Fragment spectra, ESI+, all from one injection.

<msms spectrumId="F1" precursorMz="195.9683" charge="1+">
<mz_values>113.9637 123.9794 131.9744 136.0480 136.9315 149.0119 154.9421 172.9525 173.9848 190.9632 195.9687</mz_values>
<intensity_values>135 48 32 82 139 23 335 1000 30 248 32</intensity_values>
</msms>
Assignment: Likely inorganic or metal-containing ion. Confidence 0.80. tR 0.3 min.

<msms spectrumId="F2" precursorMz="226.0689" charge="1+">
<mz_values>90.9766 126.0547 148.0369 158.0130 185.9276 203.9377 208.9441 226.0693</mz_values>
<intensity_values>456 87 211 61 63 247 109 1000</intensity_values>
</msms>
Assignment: The ion is C8H13NNaO5+. This ion alone may not settle the call. tR 0.3 min.

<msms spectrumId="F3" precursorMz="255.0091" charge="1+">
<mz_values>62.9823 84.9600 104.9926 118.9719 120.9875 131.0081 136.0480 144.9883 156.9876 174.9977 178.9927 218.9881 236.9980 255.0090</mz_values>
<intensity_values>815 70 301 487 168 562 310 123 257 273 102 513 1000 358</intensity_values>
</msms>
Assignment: Precursor loses H2O to 236.9980, 2 H2O to 218.9881. tR 0.3 min.

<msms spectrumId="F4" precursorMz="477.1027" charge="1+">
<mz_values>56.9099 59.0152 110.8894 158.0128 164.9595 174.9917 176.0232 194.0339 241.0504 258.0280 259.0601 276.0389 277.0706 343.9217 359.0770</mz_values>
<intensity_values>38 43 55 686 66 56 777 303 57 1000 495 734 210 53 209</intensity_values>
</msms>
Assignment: Ranked ion formulas (unconfirmed): C16H22N4O11P+, score 0.22. tR 0.3 min.

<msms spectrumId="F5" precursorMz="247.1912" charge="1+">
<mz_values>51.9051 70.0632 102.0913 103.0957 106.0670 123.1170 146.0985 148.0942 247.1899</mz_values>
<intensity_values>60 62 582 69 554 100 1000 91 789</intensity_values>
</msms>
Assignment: Unassigned. tR 0.3 min.

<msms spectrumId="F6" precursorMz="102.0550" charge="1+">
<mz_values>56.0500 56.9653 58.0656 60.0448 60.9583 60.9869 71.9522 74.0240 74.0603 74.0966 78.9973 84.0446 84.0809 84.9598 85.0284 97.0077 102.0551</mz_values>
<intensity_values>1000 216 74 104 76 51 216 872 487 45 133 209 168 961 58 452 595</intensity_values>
<annotation>"C3H6N+ (loss of CH2O2)" "" "C3H8N+ (loss of CO2)" "C2H6NO+ (loss of C2H2O)" "" "" "" "C2H4NO2+ (loss of C2H4)" "C3H8NO+ (loss of CO)" "" "" "C4H6NO+ (loss of H2O)" "" "" "C4H5O2+ (loss of NH3)" "" "C4H8NO2+ (precursor)"</annotation>
</msms>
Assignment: Likely formula C4H7NO2 ([M+H]+, ion C4H8NO2+). Likely class: Carboxylic acids and derivatives. Confidence 0.75. tR 0.4 min.
Chance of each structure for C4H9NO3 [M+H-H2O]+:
threonine, CC(O)C(N)C(=O)O 0.16
other 0.84

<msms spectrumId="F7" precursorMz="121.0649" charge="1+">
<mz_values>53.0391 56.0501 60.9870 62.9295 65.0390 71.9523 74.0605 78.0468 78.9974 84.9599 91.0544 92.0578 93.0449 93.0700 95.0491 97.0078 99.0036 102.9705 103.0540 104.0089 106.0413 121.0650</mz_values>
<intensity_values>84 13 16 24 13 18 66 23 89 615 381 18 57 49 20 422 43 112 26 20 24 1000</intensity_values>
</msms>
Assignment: The ion is C8H9O+. tR 0.4 min.

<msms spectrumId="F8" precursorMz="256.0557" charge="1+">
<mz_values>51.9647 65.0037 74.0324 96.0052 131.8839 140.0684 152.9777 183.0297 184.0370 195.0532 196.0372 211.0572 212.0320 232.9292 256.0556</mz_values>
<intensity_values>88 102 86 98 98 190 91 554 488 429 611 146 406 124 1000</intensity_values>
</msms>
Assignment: Ranked ion formulas (unconfirmed): C9H10N3O6+, score 0.17. tR 0.4 min.

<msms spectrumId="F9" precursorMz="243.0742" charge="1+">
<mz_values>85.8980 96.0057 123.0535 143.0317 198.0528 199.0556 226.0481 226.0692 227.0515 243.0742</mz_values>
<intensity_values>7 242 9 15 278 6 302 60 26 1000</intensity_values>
<annotation>"" "C2H3NNaO2+" "" "" "C10H9NNaO2+ (loss of CH3NO)" "" "C11H9NNaO3+ (loss of NH3)" "" "" "C11H12N2NaO3+ (precursor)"</annotation>
</msms>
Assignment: [M+Na]+ of C11H12N2O3; best candidate, uncertain: 5-hydroxy-l-tryptophan, NC(Cc1c[nH]c2ccc(O)cc12)C(=O)O. Likely class: Indoles and derivatives. Confidence 0.61. tR 0.5 min.
Chance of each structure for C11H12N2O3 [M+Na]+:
5-hydroxy-l-tryptophan, NC(Cc1c[nH]c2ccc(O)cc12)C(=O)O 0.61
other 0.39

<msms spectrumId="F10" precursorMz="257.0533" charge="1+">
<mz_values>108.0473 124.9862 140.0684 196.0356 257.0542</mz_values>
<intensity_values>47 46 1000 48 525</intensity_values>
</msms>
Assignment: The ion is C11H10N2NaO4+. This ion alone may not settle the call. Much of the strong signal is not assigned to this ion. tR 0.5 min.

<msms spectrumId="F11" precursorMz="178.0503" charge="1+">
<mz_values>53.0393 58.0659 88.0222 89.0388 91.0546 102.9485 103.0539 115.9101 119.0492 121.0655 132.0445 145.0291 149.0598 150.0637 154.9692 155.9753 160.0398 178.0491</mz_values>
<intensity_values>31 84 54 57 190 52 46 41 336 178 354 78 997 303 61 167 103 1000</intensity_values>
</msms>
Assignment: Likely formula C9H7NO3 ([M+H]+, ion C9H8NO3+). tR 0.5 min.

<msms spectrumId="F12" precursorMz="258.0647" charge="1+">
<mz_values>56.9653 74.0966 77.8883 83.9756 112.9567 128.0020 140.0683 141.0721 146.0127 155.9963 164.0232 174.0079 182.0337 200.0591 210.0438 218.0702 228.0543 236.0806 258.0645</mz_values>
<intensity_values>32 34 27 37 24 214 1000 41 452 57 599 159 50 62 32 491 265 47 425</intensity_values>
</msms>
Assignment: Reads as calcium adduct ion (CaC9H16NO5+). Confidence 0.90. tR 0.6 min.

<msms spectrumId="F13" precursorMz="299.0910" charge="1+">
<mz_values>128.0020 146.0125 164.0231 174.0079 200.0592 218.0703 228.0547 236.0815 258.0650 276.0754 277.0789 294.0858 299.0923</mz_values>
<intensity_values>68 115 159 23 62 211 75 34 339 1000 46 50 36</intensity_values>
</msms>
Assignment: Likely metal adduct ion. Confidence 0.68. tR 0.6 min.

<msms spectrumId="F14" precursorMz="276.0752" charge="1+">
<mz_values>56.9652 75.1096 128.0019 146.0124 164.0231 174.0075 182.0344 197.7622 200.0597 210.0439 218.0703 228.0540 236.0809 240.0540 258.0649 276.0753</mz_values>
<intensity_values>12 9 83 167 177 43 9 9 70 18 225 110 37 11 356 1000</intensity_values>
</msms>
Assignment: Likely metal adduct ion. Confidence 0.73. tR 0.6 min.

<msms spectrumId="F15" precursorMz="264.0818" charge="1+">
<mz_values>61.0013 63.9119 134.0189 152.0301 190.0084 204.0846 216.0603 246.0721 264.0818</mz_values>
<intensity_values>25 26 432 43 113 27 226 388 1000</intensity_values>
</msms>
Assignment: Ranked ion formulas (unconfirmed): C10H19NO3PS+, score 0.08. Precursor loses H2O to 246.0721. tR 0.6 min.

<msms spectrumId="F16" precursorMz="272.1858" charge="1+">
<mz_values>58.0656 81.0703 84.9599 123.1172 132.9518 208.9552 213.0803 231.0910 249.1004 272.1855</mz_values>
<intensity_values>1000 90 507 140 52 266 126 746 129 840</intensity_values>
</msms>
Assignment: Likely formula C14H25NO4 ([M+H]+, ion C14H26NO4+). tR 2.3 min.

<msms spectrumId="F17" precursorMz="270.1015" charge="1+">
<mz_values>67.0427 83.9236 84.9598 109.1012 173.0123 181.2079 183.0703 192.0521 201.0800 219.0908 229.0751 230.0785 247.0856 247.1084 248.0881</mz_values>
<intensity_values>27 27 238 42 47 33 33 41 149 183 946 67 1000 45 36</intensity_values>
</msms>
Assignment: Likely metal adduct ion. Confidence 0.69. tR 2.7 min.

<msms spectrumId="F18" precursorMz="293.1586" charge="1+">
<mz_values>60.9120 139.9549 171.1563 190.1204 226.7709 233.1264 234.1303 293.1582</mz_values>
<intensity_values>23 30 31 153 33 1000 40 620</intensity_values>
<annotation>"" "" "" "C10H17NNaO+" "" "C11H18N2NaO2+ (loss of CH4N2O)" "" "C12H22N4NaO3+ (precursor)"</annotation>
</msms>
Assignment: Best ion formula, uncertain: C12H22N4NaO3+. Confidence 0.54. tR 2.8 min.

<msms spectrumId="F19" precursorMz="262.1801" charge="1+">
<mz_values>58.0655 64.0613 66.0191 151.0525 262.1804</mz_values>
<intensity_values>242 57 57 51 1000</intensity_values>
<annotation>"C3H8N+" "" "" "" "C16H24NO2+ (precursor)"</annotation>
</msms>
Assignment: Best ion formula, uncertain: C16H24NO2+. Confidence 0.89. tR 8.7 min.
Chance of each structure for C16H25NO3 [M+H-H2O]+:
Axomadol, COc1cccc(C2(O)CC(O)CCC2CN(C)C)c1 0.30
other 0.70

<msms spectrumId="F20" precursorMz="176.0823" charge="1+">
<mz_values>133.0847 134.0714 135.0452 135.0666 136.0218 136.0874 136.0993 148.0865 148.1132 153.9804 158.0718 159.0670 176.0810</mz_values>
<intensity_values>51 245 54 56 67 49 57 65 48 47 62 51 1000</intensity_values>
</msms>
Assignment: Likely formula C9H9N3O ([M+H]+, ion C9H10N3O+). tR 9.2 min.

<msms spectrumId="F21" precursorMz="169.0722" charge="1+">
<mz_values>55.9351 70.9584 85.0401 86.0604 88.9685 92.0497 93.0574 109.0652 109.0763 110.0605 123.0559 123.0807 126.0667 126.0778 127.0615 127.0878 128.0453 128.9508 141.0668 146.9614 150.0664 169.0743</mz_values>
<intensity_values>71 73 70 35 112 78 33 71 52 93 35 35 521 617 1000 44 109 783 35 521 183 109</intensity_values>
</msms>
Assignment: Likely formula C6H8N4O2 ([M+H]+, ion C6H9N4O2+). tR 11.7 min.

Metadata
Mass spectrometer: Q Exactive
Sample: method: C18 reversed-phase UHPLC, Q Exactive, LC-MS/MS; run type: standard; material: Sigma chemical standard mixture
Study: ONR - Primary - Standards
Accession: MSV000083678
